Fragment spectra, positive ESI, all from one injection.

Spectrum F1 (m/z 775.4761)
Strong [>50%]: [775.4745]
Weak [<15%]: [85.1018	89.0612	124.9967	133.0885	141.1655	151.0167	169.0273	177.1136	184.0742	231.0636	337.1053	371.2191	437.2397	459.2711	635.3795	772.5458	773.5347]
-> Low-mass fragments fit 141.1655 C10H21+, 89.0612 C4H9O2+, 85.1018 C6H13+. Possible markers: 89.0612 (polyethylene glycol unit). tR 8.7 min.

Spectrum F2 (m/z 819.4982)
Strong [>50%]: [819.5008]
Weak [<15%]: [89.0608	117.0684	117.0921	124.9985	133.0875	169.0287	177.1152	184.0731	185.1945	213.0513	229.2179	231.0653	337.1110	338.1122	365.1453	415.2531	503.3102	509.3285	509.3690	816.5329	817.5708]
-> Low-mass fragments fit 89.0608 C4H9O2+. Possible markers: 89.0608 (polyethylene glycol unit). tR 8.7 min.

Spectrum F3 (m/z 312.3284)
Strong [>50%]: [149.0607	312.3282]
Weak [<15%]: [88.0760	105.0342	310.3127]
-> Ion formula C20H42NO+; adduct and structure open. A better scan would help confirm this. tR 8.9 min.

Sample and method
Organism or sample type: Homo sapiens
MS platform: maXis
Preparation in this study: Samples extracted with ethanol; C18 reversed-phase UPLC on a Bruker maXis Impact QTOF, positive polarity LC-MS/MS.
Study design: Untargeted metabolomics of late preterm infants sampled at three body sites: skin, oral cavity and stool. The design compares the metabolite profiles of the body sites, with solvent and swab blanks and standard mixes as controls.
Clinical group: healthy late preterm infant
Method: C18 RP-UPLC maXis Impact positive mode
Material: oral cavity swab
Accession: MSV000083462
